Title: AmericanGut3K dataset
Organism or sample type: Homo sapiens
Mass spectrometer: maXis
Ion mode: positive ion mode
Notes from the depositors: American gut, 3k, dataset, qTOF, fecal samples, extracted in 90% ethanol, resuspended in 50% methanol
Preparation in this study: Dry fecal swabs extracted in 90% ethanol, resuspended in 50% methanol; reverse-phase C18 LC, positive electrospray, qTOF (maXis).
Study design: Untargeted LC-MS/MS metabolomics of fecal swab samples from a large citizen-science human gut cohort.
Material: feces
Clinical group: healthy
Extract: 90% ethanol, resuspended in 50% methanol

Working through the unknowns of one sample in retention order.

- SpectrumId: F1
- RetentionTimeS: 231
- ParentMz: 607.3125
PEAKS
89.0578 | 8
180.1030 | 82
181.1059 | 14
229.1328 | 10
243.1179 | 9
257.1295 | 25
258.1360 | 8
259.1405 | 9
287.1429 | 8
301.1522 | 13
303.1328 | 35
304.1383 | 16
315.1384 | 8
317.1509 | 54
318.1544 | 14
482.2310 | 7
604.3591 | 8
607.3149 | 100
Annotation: Likely formula C33H42N4O7 ([M+H]+, ion C33H43N4O7+). Class: Tetrapyrroles and derivatives. A better scan would help confirm this. Estimated probability 0.83.
Peaks:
- 607.3149: precursor
- 482.2310: C31H32NO4+ loss of C2H11N3O3
- 315.1384: C22H19O2+
- 303.1328: C16H19N2O4+
- 287.1429: C21H19O+
- 259.1405: C10H19N4O4+
- 258.1360: C15H18N2O2+•
- 257.1295: C15H17N2O2+
- 229.1328: C14H17N2O+

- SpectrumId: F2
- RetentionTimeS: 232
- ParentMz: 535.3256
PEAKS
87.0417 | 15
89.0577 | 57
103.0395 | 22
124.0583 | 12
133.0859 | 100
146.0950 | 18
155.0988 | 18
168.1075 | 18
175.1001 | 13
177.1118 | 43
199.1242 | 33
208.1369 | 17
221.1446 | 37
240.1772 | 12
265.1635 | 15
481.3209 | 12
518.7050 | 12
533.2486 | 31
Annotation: Best ion formula, uncertain: C30H47O8+. A better scan would help confirm this. Much of the strong signal is not assigned to this ion.

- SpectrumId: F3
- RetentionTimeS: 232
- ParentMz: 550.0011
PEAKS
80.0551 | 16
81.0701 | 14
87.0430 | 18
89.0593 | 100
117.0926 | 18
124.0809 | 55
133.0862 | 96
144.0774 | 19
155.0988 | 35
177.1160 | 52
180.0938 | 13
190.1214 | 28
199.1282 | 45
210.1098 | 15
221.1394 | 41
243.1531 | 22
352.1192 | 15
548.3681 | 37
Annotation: Fragments with one fitting formula: 133.0862 C6H13O3+, 89.0593 C4H9O2+, 87.0430 C4H7O2+, 81.0701 C6H9+. Commonly read as 133.0862 (polyethylene glycol unit), 89.0593 (polyethylene glycol unit), though other structures fit.

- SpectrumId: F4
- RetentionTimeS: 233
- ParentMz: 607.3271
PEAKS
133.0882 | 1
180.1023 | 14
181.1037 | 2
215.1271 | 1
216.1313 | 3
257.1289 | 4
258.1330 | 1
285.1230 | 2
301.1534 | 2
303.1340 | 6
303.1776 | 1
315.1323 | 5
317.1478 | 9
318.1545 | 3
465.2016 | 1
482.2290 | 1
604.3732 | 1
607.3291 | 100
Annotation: Best ion formula, uncertain: C27H52NaO13+. This ion alone may not settle the call.

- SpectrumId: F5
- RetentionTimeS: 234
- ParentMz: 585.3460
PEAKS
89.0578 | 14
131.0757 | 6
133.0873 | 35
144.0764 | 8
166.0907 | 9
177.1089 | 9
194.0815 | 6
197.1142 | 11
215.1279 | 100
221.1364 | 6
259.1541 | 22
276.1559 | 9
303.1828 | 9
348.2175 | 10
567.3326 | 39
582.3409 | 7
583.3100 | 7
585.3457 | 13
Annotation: Likely formula C27H52O13 ([M+H]+, ion C27H53O13+). Estimated probability 0.75.
Peaks:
- 585.3457: precursor
- 567.3326: C27H51O12+ loss of H2O
- 259.1541: C13H23O5+
- 215.1279: C11H19O4+
Possible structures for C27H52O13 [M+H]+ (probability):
- C#CCOCCOCCOCCOCCOCCOCCOCCOCCOCCOCCOCCOCCO 0.42
- other 0.58

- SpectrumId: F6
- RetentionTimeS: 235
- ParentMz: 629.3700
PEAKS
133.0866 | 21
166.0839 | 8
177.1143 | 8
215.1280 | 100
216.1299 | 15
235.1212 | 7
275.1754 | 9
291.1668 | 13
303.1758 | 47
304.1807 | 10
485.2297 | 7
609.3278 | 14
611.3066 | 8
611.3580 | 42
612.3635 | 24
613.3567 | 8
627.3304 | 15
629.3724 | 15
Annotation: Best ion formula, uncertain: C29H57O14+. A better scan would help confirm this.

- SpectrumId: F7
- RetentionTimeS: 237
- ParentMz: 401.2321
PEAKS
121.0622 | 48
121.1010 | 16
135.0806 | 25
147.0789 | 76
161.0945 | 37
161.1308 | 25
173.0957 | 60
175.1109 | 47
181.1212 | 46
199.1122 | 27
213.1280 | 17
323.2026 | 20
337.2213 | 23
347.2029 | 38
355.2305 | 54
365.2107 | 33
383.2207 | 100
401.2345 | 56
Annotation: Neutral losses: H2O to 383.2207, 2 H2O to 365.2107. Fragments with one fitting formula: 135.0806 C9H11O+, 121.1010 C9H13+.

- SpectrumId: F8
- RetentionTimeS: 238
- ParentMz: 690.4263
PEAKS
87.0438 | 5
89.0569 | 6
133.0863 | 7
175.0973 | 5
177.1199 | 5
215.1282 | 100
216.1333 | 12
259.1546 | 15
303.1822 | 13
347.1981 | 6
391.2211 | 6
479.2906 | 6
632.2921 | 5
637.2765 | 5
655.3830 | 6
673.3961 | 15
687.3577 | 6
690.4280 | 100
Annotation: Likely formula C31H60O15 ([M+NH4]+, ion C31H64NO15+). A better scan would help confirm this. Estimated probability 0.88.
Peaks:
- 690.4280: precursor
- 673.3961: C31H61O15+ loss of NH3
- 347.1981: C24H27O2+
- 303.1822: C18H25NO3+•
- 259.1546: C13H23O5+
- 215.1282: C11H19O4+
- 133.0863: C6H13O3+
- 87.0438: C4H7O2+
Possible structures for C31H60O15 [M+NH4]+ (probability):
- O=C(O)CCCCCCCC(=O)OCCOCCOCCOCCOCCOCCOCCOCCOCCOCCOCCO (in silico) 0.16
- other 0.84

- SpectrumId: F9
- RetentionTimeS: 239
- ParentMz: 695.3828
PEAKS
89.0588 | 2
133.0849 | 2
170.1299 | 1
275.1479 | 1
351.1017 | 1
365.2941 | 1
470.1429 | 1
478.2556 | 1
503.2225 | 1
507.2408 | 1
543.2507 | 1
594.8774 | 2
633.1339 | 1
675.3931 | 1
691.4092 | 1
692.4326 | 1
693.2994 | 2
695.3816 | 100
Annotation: Composition C31H60NaO15+; not identified further. This ion alone may not settle the call.

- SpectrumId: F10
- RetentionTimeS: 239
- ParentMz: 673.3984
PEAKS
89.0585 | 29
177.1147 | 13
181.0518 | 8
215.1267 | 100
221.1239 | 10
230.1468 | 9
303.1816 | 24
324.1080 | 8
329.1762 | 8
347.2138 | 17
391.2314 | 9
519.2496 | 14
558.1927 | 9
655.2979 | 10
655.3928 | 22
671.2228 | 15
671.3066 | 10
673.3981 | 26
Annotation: Best ion formula, uncertain: C31H61O15+. A better scan would help confirm this. Estimated probability 0.81.
Peaks:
- 673.3981: precursor
- 655.3928: C31H59O14+ loss of H2O
- 391.2314: C19H35O8+
- 329.1762: C20H25O4+
- 215.1267: C11H19O4+
- 89.0585: C4H9O2+
Possible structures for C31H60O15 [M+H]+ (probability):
- C#CCOCCOCCOCCOCCOCCOCCOCCOCCOCCOCCOCCOCCOCCOCCO 0.10
- other 0.90

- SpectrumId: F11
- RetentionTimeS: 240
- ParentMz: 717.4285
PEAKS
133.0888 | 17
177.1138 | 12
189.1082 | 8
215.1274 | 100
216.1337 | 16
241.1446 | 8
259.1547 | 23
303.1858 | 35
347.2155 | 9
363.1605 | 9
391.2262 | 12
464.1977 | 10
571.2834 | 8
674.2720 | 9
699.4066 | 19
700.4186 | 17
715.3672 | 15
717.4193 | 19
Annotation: Best ion formula, uncertain: C33H65O16+. A better scan would help confirm this. Estimated probability 0.69.
Peaks:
- 717.4193: precursor
- 391.2262: C26H31O3+
- 363.1605: C23H23O4+
- 259.1547: C13H23O5+
- 215.1274: C11H19O4+

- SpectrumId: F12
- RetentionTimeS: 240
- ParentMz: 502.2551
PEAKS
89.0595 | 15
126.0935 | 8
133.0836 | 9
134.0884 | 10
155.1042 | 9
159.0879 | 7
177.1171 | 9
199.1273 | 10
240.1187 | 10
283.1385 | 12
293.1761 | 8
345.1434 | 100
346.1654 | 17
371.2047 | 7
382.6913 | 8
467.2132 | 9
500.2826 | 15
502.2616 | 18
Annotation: Fragments with one fitting formula: 89.0595 C4H9O2+. Commonly read as 89.0595 (polyethylene glycol unit), though other structures fit.

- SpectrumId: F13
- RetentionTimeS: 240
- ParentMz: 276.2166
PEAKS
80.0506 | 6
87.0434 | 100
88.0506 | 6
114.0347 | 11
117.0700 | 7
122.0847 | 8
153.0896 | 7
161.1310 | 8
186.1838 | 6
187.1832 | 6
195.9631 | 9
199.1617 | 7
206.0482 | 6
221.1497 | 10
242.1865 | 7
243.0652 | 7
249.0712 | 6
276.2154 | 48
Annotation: Fragments with one fitting formula: 87.0434 C4H7O2+. Candidate ion formulas, none certain: C14H30NO4+ 0.22.

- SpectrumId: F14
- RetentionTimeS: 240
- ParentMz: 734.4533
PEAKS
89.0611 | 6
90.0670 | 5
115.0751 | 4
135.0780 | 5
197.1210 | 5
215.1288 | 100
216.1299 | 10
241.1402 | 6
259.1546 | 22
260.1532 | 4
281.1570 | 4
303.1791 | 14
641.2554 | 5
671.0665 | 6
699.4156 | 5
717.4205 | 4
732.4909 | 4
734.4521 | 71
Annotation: Composition C33H68NO16+; not identified further. A better scan would help confirm this. Estimated probability 0.91.
Peaks:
- 734.4521: precursor
- 717.4205: C33H65O16+ loss of NH3
- 699.4156: C33H63O15+ loss of H2O + NH3
- 303.1791: C15H27O6+
- 259.1546: C13H23O5+
- 215.1288: C14H17NO+•
- 115.0751: C6H11O2+

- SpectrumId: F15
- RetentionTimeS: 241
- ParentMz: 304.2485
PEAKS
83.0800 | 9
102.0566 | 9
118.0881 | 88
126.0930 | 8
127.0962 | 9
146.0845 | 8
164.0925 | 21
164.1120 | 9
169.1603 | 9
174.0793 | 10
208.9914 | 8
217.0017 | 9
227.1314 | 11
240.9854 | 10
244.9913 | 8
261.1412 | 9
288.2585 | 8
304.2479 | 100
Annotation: Best ion formula, uncertain: C16H34NO4+. A better scan would help confirm this.

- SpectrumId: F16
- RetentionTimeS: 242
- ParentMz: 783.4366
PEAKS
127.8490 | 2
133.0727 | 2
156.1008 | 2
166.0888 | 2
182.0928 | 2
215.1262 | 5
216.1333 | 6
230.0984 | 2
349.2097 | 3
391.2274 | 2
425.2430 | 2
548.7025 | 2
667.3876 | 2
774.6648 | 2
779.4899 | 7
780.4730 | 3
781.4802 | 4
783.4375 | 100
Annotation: Composition C35H68NaO17+; not identified further. This ion alone may not settle the call.

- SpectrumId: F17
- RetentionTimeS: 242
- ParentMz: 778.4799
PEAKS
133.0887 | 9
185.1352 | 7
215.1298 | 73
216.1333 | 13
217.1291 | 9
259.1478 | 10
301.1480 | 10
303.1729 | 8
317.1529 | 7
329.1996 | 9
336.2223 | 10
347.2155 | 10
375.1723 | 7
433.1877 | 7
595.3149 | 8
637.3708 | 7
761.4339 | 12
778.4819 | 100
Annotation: Composition C35H72NO17+; not identified further. A better scan would help confirm this. Estimated probability 0.96.
Peaks:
- 778.4819: precursor
- 595.3149: C24H51O16+ loss of C11H21NO
- 375.1723: C28H23O+
- 329.1996: C20H27NO3+•
- 317.1529: C22H21O2+
- 303.1729: C22H23O+
- 301.1480: C11H25O9+
- 259.1478: C20H19+
- 215.1298: C14H17NO+•

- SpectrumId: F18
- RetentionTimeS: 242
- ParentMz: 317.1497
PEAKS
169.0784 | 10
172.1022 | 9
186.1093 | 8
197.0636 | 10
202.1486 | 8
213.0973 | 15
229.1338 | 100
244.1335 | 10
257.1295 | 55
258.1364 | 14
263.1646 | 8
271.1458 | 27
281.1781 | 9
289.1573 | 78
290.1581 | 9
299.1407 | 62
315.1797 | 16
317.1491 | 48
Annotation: Best ion formula, uncertain: C17H21N2O4+. A better scan would help confirm this.

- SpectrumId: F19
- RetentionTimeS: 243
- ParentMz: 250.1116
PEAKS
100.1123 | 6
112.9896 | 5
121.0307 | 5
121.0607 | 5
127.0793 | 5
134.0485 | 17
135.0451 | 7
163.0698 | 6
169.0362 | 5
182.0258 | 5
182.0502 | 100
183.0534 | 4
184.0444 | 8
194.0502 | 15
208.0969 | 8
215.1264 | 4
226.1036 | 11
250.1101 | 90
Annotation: Likely formula C11H15N5S ([M+H]+, ion C11H16N5S+). A better scan would help confirm this. Estimated probability 0.71.
Peaks:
- 250.1101: precursor
- 194.0502: C7H8N5S+ loss of C4H8
- 182.0502: C6H8N5S+ loss of C5H8
Possible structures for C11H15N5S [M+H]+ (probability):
- N-(3-methylbut-2-enyl)-2-methylsulfanyl-7H-purin-6-amine, CSc1nc(NCC=C(C)C)c2[nH]cnc2n1 0.17
- other 0.83

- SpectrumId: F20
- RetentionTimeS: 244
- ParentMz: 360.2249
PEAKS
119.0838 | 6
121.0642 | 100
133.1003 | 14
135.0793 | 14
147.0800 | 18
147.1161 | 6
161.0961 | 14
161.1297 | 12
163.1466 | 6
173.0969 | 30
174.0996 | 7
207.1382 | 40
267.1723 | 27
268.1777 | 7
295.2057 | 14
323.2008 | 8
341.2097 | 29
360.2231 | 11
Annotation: Fragments with one fitting formula: 147.1161 C11H15+, 133.1003 C10H13+.

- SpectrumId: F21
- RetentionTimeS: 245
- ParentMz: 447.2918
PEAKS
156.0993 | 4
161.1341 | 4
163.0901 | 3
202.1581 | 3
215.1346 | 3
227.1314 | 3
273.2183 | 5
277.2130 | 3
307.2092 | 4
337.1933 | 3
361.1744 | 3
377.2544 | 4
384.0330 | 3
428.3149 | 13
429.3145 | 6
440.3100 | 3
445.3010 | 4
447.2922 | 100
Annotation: Best ion formula, uncertain: C21H44NaO8+. This ion alone may not settle the call.

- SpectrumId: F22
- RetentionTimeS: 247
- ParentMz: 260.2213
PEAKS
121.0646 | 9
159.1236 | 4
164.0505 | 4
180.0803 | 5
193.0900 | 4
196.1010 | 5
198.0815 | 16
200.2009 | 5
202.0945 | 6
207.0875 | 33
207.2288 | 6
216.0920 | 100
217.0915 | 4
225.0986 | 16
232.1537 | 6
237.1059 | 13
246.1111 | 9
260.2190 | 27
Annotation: Best ion formula, uncertain: C14H30NO3+. A better scan would help confirm this. Much of the strong signal is not assigned to this ion.

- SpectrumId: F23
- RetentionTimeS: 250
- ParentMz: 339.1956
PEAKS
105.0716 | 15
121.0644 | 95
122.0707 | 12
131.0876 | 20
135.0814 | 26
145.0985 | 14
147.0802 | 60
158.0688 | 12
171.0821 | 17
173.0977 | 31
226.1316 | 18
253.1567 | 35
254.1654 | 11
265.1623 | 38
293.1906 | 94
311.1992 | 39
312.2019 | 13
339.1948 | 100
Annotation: Likely formula C22H26O3 ([M+H]+, ion C22H27O3+). Estimated probability 0.73.
Peaks:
- 339.1948: precursor
- 311.1992: C21H27O2+ loss of CO
- 293.1906: C21H25O+ loss of CH2O2
- 254.1654: C18H22O+•
- 253.1567: C18H21O+ loss of C4H6O2
- 147.0802: C10H11O+ loss of C12H16O2
- 121.0644: C8H9O+
Possible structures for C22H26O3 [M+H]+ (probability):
- COc1ccc2c(c1)CCC1C2CCC2(C)C3(O)CCC12C=CC3=O 0.14
- COc1ccc2c(c1)CCC1C2CCC2(C)C3(O)C=CC12CC(=O)C3 0.08
- COc1ccc2c(c1)CCC1C2CCC2(C)C1CCC21OC=CC1=O 0.07
- CC12C=CC(=O)C=C1CCC1C2C=CC2(C)C1CCC21CCC(=O)O1 0.05
- other 0.66

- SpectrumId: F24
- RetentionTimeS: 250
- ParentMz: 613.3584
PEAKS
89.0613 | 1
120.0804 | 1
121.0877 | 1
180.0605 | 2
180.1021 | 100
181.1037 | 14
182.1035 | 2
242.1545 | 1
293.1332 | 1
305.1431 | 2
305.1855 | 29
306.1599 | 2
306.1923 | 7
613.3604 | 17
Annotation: Best ion formula, uncertain: C33H49N4O7+. Class: Tetrapyrroles and derivatives. Estimated probability 0.70.
Peaks:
- 613.3604: precursor
- 305.1855: C17H25N2O3+
- 180.1021: C10H14NO2+

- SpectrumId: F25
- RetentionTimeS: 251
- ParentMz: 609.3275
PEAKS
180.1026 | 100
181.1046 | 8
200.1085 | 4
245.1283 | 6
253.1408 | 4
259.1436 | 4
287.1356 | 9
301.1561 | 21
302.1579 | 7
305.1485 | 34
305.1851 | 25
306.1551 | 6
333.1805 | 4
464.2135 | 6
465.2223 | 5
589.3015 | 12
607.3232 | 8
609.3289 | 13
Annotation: Best ion formula, uncertain: C33H45N4O7+. Estimated probability 0.79.
Peaks:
- 306.1551: C13H24NO7+
- 305.1851: C17H25N2O3+
- 305.1485: C16H21N2O4+
- 245.1283: C14H17N2O2+
- 180.1026: C10H14NO2+
Possible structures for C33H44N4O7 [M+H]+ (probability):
- CCC1=C(C)C(Cc2[nH]c(Cc3[nH]c(CC4NC(=O)C(C)=C4CCO)c(C)c3CCC(=O)O)c(CCC(=O)O)c2C)NC1=O 0.13
- other 0.87
